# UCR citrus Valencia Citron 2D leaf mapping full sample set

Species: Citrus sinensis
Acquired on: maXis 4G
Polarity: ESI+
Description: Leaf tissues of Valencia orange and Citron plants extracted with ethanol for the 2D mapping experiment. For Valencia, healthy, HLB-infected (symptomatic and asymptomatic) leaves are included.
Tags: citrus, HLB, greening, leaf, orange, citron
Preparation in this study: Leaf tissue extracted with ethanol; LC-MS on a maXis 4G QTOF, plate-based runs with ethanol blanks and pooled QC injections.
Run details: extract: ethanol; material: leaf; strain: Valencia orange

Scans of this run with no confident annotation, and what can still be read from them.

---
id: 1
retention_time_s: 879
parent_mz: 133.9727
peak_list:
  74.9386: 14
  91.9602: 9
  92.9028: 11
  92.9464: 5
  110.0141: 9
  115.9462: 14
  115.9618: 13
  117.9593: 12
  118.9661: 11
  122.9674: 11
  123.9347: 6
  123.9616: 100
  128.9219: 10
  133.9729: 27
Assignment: Reads as inorganic or metal-containing ion. A better scan would help confirm this. Estimated probability 0.54.

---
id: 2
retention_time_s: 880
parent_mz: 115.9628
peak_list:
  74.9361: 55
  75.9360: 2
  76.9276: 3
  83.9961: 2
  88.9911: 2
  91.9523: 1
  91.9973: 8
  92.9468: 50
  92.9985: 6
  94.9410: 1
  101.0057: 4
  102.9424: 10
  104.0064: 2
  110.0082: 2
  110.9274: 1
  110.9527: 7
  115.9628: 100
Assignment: Reads as inorganic or metal-containing ion. A better scan would help confirm this. Estimated probability 0.67.

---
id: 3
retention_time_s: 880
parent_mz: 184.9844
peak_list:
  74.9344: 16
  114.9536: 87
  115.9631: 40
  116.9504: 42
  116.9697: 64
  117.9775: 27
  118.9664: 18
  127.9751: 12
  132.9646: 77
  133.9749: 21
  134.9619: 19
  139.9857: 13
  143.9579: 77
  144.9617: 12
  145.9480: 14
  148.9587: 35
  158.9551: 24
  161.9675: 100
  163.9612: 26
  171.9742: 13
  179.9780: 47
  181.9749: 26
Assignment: Reads as inorganic or metal-containing ion. Estimated probability 0.80.

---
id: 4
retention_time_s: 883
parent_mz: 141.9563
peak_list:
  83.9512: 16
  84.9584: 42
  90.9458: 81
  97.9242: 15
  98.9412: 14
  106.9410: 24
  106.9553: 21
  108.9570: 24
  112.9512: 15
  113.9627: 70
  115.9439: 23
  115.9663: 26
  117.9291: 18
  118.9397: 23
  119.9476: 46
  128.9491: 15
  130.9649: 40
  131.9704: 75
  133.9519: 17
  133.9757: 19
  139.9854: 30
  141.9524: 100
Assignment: Reads as inorganic or metal-containing ion. A better scan would help confirm this. Estimated probability 0.78.

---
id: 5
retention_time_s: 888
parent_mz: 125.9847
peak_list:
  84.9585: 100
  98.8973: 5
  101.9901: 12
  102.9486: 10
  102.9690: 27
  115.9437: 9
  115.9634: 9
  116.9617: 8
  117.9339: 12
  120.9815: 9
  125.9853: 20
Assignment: Likely calcium adduct ion: CaC3H4NO2+. Estimated probability 0.89.

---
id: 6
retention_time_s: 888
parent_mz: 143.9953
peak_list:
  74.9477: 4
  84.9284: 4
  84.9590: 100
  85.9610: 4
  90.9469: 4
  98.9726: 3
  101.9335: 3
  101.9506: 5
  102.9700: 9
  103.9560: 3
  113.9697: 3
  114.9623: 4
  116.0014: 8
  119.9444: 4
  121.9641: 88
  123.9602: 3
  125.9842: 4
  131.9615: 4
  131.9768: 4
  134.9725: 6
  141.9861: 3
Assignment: Reads as inorganic or metal-containing ion. Estimated probability 0.80.

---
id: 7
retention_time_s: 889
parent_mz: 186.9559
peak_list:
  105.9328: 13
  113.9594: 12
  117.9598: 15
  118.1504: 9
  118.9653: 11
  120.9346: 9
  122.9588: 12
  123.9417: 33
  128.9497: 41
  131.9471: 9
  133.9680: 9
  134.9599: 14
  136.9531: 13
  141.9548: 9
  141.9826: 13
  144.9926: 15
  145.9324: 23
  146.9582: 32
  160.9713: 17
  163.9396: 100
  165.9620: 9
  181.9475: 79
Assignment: Reads as inorganic or metal-containing ion. Estimated probability 0.80.

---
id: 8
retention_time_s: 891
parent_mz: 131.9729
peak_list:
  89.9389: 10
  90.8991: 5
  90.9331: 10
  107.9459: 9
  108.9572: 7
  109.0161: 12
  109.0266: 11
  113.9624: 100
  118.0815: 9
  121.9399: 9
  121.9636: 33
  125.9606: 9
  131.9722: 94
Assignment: Reads as inorganic or metal-containing ion. Estimated probability 0.80.

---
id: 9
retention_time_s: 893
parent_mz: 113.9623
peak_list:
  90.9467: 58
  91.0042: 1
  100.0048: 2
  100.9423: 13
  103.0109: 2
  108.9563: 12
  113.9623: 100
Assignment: Likely iron adduct ion: FeC2H4NO+. A better scan would help confirm this. Estimated probability 0.87.

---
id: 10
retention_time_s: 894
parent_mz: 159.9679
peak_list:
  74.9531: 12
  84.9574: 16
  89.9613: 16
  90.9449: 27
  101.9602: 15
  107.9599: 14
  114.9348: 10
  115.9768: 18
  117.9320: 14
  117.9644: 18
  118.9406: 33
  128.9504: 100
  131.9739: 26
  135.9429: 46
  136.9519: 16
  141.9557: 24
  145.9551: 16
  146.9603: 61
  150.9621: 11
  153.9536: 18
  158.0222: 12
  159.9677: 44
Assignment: Reads as inorganic or metal-containing ion. A better scan would help confirm this. Estimated probability 0.78.

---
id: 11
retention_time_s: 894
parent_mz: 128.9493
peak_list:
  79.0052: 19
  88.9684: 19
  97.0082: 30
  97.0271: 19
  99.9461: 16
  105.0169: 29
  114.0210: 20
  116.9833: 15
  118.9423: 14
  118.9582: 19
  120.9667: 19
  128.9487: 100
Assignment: Tentative composition C2H3Cl2O2+. A better scan would help confirm this. Some main peaks are unassigned, so the spectrum may be mixed.

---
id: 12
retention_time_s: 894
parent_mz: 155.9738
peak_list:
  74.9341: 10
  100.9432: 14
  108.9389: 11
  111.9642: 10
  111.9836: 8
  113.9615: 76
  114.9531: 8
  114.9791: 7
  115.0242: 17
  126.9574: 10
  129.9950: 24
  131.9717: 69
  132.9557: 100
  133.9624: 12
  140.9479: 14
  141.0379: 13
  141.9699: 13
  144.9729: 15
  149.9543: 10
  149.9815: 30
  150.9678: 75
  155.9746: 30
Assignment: Reads as inorganic or metal-containing ion. Estimated probability 0.80.

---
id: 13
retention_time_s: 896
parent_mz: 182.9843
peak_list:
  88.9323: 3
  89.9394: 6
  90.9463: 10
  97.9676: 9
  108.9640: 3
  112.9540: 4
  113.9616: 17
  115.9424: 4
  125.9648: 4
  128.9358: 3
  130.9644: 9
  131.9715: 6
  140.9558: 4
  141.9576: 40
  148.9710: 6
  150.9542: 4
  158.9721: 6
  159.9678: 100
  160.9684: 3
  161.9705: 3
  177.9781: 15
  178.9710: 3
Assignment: Reads as inorganic or metal-containing ion. Estimated probability 0.80.

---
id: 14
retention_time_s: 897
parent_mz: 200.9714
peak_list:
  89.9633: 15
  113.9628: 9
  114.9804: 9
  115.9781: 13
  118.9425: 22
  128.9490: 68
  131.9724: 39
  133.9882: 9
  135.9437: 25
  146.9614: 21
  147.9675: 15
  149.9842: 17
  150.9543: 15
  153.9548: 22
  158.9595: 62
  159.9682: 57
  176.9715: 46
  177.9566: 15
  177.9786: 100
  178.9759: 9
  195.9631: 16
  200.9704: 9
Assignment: Likely iron adduct ion: FeC5H7NO4+. Estimated probability 0.96.
